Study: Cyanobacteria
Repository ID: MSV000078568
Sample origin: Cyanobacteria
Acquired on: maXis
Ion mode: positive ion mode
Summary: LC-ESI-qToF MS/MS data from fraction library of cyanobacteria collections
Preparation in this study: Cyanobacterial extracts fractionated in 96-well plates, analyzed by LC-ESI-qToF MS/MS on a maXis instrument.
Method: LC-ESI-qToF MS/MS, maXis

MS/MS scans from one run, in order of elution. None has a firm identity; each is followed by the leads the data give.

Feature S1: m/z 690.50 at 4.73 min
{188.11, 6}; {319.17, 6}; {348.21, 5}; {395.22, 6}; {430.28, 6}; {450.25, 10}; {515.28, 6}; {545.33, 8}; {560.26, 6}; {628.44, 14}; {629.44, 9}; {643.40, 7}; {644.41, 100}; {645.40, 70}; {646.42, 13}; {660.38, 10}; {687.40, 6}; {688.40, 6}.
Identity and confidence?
Best ion formula, uncertain: C40H68NO8+. This ion alone may not settle the call.

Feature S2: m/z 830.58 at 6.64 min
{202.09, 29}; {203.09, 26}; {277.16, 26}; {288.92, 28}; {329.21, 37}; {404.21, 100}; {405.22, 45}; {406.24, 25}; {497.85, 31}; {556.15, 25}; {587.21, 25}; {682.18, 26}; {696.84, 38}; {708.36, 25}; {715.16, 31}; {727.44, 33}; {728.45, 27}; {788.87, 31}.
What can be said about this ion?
Best ion formula, uncertain: C48H80NO10+. This ion alone may not settle the call.

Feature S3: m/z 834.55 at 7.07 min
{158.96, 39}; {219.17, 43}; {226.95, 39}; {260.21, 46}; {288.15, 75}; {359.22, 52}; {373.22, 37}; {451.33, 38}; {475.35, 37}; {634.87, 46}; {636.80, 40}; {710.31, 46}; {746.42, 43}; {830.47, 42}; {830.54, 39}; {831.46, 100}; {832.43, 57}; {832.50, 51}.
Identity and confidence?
Best ion formula, uncertain: C44H76N5O10+. This scan alone may not settle the call.

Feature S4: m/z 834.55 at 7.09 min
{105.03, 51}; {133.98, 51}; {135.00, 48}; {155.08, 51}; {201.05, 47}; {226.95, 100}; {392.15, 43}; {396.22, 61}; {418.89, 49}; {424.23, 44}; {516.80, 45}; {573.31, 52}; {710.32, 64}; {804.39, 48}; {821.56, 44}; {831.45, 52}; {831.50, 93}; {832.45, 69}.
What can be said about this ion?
Best ion formula, uncertain: C44H76N5O10+. This scan alone may not settle the call.

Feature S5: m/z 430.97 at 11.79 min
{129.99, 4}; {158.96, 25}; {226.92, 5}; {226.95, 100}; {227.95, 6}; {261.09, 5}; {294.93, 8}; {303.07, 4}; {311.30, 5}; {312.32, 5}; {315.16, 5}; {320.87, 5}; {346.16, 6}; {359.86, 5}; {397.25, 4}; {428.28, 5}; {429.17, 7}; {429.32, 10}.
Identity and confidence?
Reads as inorganic or metal-containing ion. This scan alone may not settle the call. Estimated probability 0.74.

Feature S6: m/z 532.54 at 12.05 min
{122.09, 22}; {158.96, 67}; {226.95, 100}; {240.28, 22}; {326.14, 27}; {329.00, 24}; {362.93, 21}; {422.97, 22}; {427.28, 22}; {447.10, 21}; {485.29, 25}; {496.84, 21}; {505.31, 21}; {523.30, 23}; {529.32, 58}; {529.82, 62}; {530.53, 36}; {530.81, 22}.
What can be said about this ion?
Best ion formula, uncertain: C34H71NNaO+. This ion alone may not settle the call.
